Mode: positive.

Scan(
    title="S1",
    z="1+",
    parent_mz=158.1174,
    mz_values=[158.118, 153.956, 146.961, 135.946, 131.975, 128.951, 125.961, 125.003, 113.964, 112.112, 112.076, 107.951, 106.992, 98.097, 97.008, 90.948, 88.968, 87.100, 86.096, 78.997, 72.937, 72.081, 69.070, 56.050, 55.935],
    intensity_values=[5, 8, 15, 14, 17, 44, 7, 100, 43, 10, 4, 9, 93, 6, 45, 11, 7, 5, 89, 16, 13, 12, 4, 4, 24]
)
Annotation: The ion is C8H16NO2+. May be an in-source fragment. Some main peaks are unassigned, so the spectrum may be mixed. tR 155 s.

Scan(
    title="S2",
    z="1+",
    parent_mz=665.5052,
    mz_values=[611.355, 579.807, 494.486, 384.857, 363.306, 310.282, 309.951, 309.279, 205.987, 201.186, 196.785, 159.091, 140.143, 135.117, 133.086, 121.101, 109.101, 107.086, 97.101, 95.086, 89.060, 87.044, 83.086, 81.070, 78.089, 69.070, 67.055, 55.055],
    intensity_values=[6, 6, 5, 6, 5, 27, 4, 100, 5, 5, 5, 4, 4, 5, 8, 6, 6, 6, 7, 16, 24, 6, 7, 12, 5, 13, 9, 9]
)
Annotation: By mass alone: 135.117 C10H15+, 133.086 C6H13O3+, 121.101 C9H13+, 109.101 C8H13+, 107.086 C8H11+, 97.101 C7H13+, 95.086 C7H11+, 89.060 C4H9O2+, 87.044 C4H7O2+, 83.086 C6H11+, 81.070 C6H9+, 69.070 C5H9+, 67.055 C5H7+, 55.055 C4H7+. Commonly read as 89.060 (polyethylene glycol unit), though other structures fit. tR 463 s.

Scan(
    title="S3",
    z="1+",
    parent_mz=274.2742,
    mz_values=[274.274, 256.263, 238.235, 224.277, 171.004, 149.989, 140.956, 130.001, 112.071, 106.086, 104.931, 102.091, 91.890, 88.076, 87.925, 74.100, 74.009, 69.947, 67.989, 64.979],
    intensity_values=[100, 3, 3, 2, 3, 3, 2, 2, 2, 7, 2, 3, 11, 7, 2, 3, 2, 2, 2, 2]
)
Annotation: The ion is C16H36NO2+. tR 497 s.

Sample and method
Organism or sample type: Streptococcus mitis
Acquired on: Q Exactive
Preparation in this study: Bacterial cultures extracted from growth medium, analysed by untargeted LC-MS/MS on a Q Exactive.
Sample: treatment: no bile acids (control); time: 72 h; material: bacterial culture; strain: G000027165 | Streptococcus mitis bv2 F0392
Title: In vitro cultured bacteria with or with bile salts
